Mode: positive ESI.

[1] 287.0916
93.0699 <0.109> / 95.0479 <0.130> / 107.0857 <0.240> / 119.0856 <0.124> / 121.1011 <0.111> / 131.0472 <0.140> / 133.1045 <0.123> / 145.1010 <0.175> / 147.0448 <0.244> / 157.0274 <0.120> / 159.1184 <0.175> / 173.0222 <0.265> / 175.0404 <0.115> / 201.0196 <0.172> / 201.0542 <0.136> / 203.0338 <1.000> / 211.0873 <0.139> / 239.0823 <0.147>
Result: Ion C16H15O5+, likely [M+H]+ of C16H14O5; structure open. Class: Coumarins and derivatives. It comes off at 263 s.
Possible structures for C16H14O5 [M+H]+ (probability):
- Oxypeucedanin, CC1(C)OC1COc1c2ccoc2cc2oc(=O)ccc12, p=0.24
- Heraclenin, CC1(C)OC1COc1c2occc2cc2ccc(=O)oc12, p=0.14
- HY-N3480, C=C(C)C(O)COc1c2occc2cc2ccc(=O)oc12, p=0.09
- none of these, p=0.53
Assigned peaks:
- 93.0699 C7H9+ (C9H6O5 lost)
- 107.0857 C8H11+ (C8H4O5 lost)
- 119.0856 C9H11+ (C7H4O5 lost)
- 147.0448 C9H7O2+ (C7H8O3 lost)
- 201.0542 C12H9O3+ (C4H6O2 lost)
- 203.0338 C11H7O4+ (C5H8O lost)

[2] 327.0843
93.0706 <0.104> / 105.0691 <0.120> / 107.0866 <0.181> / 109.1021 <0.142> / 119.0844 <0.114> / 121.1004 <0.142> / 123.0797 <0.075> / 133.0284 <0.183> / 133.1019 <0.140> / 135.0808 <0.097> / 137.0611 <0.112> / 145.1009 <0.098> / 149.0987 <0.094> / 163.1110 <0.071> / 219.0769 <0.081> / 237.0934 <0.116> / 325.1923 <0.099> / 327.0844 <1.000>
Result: Tentative composition C16H16NaO6+. It comes off at 263 s.
Assigned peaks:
- 93.0706 C7H9+
- 105.0691 C8H9+
- 107.0866 C8H11+
- 109.1021 C8H13+
- 121.1004 C9H13+
- 123.0797 C8H11O+
- 133.0284 C8H5O2+ (C8H11NaO4 lost)
- 133.1019 C10H13+ (C6H3NaO6 lost)
- 135.0808 C9H11O+ (C7H5NaO5 lost)
- 145.1009 C11H13+ (C5H3NaO6 lost)
- 327.0844 C16H16NaO6+ (precursor)

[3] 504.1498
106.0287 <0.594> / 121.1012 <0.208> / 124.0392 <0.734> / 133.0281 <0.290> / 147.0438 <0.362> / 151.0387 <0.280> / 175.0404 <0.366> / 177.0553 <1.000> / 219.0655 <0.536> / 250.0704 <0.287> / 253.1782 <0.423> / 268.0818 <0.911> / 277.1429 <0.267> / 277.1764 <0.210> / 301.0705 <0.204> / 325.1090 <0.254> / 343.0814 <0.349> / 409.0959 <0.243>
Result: Tentative composition C24H26NO11+. It comes off at 265 s.
Assigned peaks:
- 106.0287 C6H4NO+
- 121.1012 C9H13+
- 124.0392 C6H6NO2+
- 133.0281 C8H5O2+
- 147.0438 C9H7O2+
- 151.0387 C8H7O3+
- 177.0553 C10H9O3+
- 219.0655 C12H11O4+
- 250.0704 C12H12NO5+
- 268.0818 C12H14NO6+
- 277.1429 C16H21O4+
- 301.0705 C16H13O6+
- 325.1090 C22H15NO2+•
- 343.0814 C18H15O7+ (C6H11NO4 lost)

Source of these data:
Source given for the study: food metagenome
Instrument: maXis
Extract: ethanol
Method: dilution 1x
Title: GFOP - Food - Plate16 fruit/veg
Tags: Global FoodOmics, GFOP, food, fruit, vegetable, metabolome
